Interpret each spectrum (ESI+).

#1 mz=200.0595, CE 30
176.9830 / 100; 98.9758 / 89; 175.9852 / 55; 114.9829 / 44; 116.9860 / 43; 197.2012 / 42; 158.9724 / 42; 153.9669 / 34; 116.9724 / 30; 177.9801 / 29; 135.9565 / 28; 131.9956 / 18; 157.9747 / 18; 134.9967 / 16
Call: No annotation. The spectrum may be mixed. RT 309 s.

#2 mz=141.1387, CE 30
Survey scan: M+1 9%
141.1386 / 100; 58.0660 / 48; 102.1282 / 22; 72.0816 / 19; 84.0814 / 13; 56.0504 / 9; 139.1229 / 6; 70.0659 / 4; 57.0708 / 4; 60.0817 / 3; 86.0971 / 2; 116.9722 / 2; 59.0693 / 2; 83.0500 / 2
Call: C8H17N2+; most likely C8H16N2 as [M+H]+. No structure assigned. Confidence 0.72. RT 307 s.
Peaks:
56.0504 = C3H6N+ (loss of C5H11N)
57.0708 = C4H9+ (loss of C4H8N2)
58.0660 = C3H8N+ (loss of C5H9N)
60.0817 = C3H10N+ (loss of C5H7N)
70.0659 = C4H8N+ (loss of C4H9N)
72.0816 = C4H10N+ (loss of C4H7N)
84.0814 = C5H10N+ (loss of C3H7N)
86.0971 = C5H12N+ (loss of C3H5N)
102.1282 = C6H16N+ (loss of C2HN)
141.1386 = C8H17N2+ precursor

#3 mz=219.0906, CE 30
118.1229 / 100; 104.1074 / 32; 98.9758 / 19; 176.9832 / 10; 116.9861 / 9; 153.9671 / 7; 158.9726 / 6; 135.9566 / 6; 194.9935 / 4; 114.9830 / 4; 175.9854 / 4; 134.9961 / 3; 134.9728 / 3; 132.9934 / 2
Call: Small ions: 118.1229 C6H16NO+, 104.1074 C5H14NO+. The spectrum may be mixed. RT 309 s.

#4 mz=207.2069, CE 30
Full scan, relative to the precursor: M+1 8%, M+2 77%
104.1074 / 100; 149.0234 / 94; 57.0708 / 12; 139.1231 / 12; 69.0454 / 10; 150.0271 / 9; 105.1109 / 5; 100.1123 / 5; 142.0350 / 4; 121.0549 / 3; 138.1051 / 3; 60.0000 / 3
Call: Tentative composition C10H27N2O2+. This spectrum alone may not be enough to confirm it. Confidence 0.72. RT 311 s.
Peaks:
57.0708 = C4H9+
100.1123 = C6H14N+
104.1074 = C5H14NO+

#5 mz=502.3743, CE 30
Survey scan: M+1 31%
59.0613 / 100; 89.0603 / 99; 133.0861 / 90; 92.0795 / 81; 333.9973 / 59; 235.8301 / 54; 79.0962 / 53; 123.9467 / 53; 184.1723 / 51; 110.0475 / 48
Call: The ion is C27H52NO7+. This scan alone may not settle the call. Much of the strong signal is not assigned to this ion. RT 315 s.

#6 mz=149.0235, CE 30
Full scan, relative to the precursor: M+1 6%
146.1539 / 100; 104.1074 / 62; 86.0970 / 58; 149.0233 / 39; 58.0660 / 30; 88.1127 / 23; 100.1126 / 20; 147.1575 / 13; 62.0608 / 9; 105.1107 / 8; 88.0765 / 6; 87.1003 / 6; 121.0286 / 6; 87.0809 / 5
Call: Small ions: 121.0286 C7H5O2+. RT 311 s.

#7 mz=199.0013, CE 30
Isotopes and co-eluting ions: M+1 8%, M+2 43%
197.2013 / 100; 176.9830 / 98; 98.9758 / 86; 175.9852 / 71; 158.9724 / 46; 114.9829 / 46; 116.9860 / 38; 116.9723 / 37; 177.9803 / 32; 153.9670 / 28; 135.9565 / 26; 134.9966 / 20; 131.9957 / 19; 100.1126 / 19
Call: Reads as inorganic or metal-containing ion. This scan alone may not settle the call. Confidence 0.78. RT 313 s.

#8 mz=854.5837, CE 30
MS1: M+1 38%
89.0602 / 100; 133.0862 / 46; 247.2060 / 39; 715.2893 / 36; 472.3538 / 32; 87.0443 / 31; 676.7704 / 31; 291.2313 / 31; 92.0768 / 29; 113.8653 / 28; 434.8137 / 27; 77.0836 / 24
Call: Tentative composition C43H84NO15+. RT 312 s.

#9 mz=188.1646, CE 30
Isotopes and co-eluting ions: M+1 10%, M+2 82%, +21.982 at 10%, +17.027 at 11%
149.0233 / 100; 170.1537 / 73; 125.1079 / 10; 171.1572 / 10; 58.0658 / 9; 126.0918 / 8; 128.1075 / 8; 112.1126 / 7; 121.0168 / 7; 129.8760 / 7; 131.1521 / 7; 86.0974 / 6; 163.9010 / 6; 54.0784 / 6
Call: The ion is C10H22NO2+. Much of the strong signal is not assigned to this ion. RT 316 s.

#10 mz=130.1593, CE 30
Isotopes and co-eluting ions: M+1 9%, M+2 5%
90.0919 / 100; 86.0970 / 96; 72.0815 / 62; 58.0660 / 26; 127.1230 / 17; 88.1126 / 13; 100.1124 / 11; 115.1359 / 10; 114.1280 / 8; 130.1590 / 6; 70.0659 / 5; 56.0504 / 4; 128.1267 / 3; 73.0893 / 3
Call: The ion is C8H20N+. Confidence 0.95. RT 309 s.
Peaks:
58.0660 = C3H8N+ (loss of C5H12)
72.0815 = C4H10N+ (loss of C4H10)
86.0970 = C5H12N+ (loss of C3H8)
88.1126 = C5H14N+ (loss of C3H6)
100.1124 = C6H14N+ (loss of C2H6)
114.1280 = C7H16N+ (loss of CH4)
130.1590 = C8H20N+ precursor
Candidates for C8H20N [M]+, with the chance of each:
diethyl-methyl-propylazanium, CCC[N+](C)(CC)CC (0.06)
Tetraethylammonium, CC[N+](CC)(CC)CC (0.04)
other (0.90)

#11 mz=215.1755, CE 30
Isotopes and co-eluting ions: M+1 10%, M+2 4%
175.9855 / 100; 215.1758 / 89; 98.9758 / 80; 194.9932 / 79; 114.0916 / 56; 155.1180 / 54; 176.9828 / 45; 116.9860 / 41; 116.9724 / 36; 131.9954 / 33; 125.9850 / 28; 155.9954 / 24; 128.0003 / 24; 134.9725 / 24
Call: Tentative composition C11H23N2O2+. This spectrum alone may not be enough to confirm it. Much of the strong signal is not assigned to this ion. RT 318 s.

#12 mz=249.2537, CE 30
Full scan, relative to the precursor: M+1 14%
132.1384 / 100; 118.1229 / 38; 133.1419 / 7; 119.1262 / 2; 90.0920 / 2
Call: Small ions: 132.1384 C7H18NO+, 118.1229 C6H16NO+. RT 314 s.

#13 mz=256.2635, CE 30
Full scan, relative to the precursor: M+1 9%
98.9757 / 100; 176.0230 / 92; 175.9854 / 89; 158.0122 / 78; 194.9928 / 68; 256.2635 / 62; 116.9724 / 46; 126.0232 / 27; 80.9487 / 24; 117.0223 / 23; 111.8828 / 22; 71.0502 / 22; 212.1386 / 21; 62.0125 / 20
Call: Tentative composition C16H34NO+. Another ion of the same compound would help confirm this. Much of the strong signal is not assigned to this ion. RT 318 s.

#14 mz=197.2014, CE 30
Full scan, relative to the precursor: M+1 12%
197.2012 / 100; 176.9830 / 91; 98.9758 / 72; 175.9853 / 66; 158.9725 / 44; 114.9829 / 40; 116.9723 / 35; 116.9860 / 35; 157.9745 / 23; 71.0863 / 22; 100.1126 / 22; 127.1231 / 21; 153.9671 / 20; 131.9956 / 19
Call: Tentative composition C12H25N2+. This spectrum alone may not be enough to confirm it. Much of the strong signal is not assigned to this ion. RT 310 s.

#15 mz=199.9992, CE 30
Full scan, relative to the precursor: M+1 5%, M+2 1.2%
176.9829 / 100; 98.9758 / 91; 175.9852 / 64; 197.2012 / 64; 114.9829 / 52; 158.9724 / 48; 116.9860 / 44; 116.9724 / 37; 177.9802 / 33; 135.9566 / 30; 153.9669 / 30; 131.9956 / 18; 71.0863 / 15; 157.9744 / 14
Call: Reads as inorganic or metal-containing ion. Confidence 0.80. RT 314 s.

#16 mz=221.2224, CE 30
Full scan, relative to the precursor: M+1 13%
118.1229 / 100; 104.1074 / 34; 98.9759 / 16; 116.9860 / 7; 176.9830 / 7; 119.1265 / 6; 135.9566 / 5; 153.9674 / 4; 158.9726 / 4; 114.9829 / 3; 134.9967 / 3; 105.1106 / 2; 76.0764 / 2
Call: Small ions: 118.1229 C6H16NO+, 104.1074 C5H14NO+. RT 318 s.

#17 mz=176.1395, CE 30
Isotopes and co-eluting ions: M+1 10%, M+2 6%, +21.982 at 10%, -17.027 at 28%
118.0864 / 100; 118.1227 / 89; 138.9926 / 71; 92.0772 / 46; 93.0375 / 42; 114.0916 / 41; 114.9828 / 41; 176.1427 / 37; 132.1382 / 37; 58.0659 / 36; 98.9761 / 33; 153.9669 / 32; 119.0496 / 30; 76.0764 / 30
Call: Small ions: 118.1227 C6H16NO+, 118.0864 C5H12NO2+, 114.0916 C6H12NO+, 76.0764 C3H10NO+. RT 309 s.

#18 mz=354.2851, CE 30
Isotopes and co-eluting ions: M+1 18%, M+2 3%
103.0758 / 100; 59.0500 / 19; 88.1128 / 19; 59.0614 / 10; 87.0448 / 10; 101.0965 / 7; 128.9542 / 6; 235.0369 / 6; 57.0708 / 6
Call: C17H40NO6+; most likely C17H36O6 as [M+NH4]+. No structure assigned. Class: Organooxygen compounds. This scan alone may not settle the call. Confidence 0.88. RT 316 s.
Peaks:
57.0708 = C4H9+
59.0500 = C3H7O+
87.0448 = C4H7O2+
101.0965 = C6H13O+
103.0758 = C5H11O2+
Candidates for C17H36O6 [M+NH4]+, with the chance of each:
CCCCOCCOCCOCOCCOCCOCCCC (0.38)
other (0.62)

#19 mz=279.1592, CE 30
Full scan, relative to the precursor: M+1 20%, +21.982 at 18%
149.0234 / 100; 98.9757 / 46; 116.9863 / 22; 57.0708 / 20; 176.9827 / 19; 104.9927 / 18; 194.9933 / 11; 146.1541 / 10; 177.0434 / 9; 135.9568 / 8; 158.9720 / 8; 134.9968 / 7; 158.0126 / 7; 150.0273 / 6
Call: Tentative composition C16H23O4+. This spectrum alone may not be enough to confirm it. Confidence 0.83. RT 311 s.
Peaks:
57.0708 = C4H9+
149.0234 = C8H5O3+
Candidates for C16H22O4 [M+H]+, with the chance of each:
Dibutyl phthalate, CCCCOC(=O)c1ccccc1C(=O)OCCCC (0.30)
Diisobutyl phthalate, CC(C)COC(=O)c1ccccc1C(=O)OCC(C)C (0.08)
MEHP, CCCCC(CC)COC(=O)c1ccccc1C(=O)O (0.03)
other (0.59)

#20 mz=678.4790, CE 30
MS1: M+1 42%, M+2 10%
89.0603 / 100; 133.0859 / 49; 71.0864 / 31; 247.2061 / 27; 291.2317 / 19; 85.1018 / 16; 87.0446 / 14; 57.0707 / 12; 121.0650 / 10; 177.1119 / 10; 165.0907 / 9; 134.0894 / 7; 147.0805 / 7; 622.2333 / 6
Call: Tentatively CC(C)CCCCCCc1ccc(OCCOCCOCCOCCOCCOCCOCCOCCOCCOCCO)cc1 or a related isomer (C35H64O11, [M+NH4]+). Confidence 0.52. RT 307 s.
Peaks:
57.0707 = C4H9+
71.0864 = C5H11+
85.1018 = C6H13+
87.0446 = C4H7O2+
89.0603 = C4H9O2+
121.0650 = C8H9O+
133.0859 = C6H13O3+
147.0805 = C10H11O+
165.0907 = C10H13O2+
177.1119 = C8H17O4+
247.2061 = C17H27O+
Candidates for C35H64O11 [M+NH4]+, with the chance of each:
CCCCCCCCCc1ccc(OCCOCCOCCOCCOCCOCCOCCOCCOCCOCCO)cc1 (0.29)
CCCCCCC(C)(C)c1ccc(OCCOCCOCCOCCOCCOCCOCCOCCOCCOCCO)cc1 (0.14)
CC(C)C(C)CC(C)(C)c1ccc(OCCOCCOCCOCCOCCOCCOCCOCCOCCOCCO)cc1 (0.06)
CC(C)CCCCCCc1ccc(OCCOCCOCCOCCOCCOCCOCCOCCOCCOCCO)cc1 (0.03)
other (0.48)

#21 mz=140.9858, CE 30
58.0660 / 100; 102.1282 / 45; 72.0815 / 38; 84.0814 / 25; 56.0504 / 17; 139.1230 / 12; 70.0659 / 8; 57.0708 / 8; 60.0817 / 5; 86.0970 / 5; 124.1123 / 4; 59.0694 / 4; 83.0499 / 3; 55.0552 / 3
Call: No annotation. The spectrum may be mixed. RT 317 s.

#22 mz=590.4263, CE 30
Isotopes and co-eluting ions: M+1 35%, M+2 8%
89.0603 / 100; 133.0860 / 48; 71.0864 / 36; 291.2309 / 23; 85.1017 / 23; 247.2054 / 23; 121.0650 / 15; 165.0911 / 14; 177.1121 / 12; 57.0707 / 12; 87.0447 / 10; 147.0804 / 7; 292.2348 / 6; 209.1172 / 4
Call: Tentatively CCCCCCCCCc1ccc(OCCOCCOCCOCCOCCOCCOCCOCCO)cc1 or a related isomer (C31H56O9, [M+NH4]+). Class: Phenol ethers. Confidence 0.53. RT 316 s.
Peaks:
57.0707 = C4H9+
71.0864 = C5H11+
85.1017 = C6H13+
87.0447 = C4H7O2+
121.0650 = C8H9O+
147.0804 = C10H11O+
165.0911 = C10H13O2+
209.1172 = C12H17O3+
Candidates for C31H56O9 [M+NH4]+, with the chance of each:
CCCCCCCCCc1ccc(OCCOCCOCCOCCOCCOCCOCCOCCO)cc1 (0.42)
CCCCCCC(C)(C)c1ccc(OCCOCCOCCOCCOCCOCCOCCOCCO)cc1 (0.07)
CCC(C)CCC(CC)c1ccc(OCCOCCOCCOCCOCCOCCOCCOCCO)cc1 (0.03)
other (0.48)

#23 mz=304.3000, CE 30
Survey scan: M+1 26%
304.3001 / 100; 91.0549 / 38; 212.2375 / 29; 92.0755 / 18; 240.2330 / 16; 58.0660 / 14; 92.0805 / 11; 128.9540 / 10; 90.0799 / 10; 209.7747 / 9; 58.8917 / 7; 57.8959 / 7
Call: The ion is C21H38N+. RT 312 s.

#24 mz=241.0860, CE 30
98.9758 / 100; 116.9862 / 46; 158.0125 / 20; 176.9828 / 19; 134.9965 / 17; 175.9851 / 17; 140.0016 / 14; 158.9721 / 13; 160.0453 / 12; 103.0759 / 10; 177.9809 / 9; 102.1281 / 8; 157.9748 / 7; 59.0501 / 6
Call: Small ions: 103.0759 C5H11O2+, 102.1281 C6H16N+. The spectrum may be mixed. RT 313 s.

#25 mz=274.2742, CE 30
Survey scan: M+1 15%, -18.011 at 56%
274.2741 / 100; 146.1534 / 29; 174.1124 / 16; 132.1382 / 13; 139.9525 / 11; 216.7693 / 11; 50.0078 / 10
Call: Tentative composition C16H36NO2+. RT 309 s.

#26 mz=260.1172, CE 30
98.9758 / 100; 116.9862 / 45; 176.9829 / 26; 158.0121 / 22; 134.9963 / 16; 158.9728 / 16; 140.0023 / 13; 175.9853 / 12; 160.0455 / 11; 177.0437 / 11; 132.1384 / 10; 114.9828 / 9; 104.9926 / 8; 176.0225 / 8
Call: Reads as calcium adduct ion (CaC10H22NO4+). This scan alone may not settle the call. Confidence 0.91. The spectrum may be mixed. RT 309 s.

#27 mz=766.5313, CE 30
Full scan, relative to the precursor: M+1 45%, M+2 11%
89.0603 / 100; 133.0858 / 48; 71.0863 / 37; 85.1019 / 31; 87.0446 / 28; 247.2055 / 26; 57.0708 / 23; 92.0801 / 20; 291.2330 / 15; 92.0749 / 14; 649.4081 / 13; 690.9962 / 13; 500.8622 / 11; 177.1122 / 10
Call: Tentatively CCCCCCCCCc1ccc(OCCOCCOCCOCCOCCOCCOCCOCCOCCOCCOCCOCCO)cc1 or a related isomer (C39H72O13, [M+NH4]+). Class: Phenol ethers. Confidence 0.53. RT 314 s.
Peaks:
57.0708 = C4H9+
71.0863 = C5H11+
85.1019 = C6H13+
87.0446 = C4H7O2+
89.0603 = C4H9O2+
133.0858 = C6H13O3+
177.1122 = C8H17O4+
291.2330 = C19H31O2+
Candidates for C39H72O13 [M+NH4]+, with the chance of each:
CCCCCCCCCc1ccc(OCCOCCOCCOCCOCCOCCOCCOCCOCCOCCOCCOCCO)cc1 (0.34)
CCCCCCC(C)(C)c1ccc(OCCOCCOCCOCCOCCOCCOCCOCCOCCOCCOCCOCCO)cc1 (0.10)
CCC(C)CCC(CC)c1ccc(OCCOCCOCCOCCOCCOCCOCCOCCOCCOCCOCCOCCO)cc1 (0.06)
CCCCC(CCCC)c1ccc(OCCOCCOCCOCCOCCOCCOCCOCCOCCOCCOCCOCCO)cc1 (0.03)
other (0.47)

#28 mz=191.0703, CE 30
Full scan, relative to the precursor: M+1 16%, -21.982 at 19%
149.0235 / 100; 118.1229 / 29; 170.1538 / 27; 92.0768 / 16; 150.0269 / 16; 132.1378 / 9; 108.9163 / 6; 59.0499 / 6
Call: Precursor loses C3H6 to 149.0235. Small ions: 149.0235 C8H5O3+. RT 316 s.

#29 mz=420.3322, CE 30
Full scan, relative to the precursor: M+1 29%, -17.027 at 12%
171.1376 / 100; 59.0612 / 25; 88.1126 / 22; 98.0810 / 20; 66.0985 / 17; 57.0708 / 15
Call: Tentative composition C22H46NO6+. This scan alone may not settle the call. RT 307 s.

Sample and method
Organism: Homo sapiens
Mass spectrometer: Thermo Q Exactive Orbitrap
Strain: K562
Material: cultured cells
Genotype: IFITM3 overexpression
Sample: group: K562 Oe-IFITM3; chromatography: Reversed phase; ACQUITY UPLC HSS T3 (150 x 2.1mm,1.8um)
Data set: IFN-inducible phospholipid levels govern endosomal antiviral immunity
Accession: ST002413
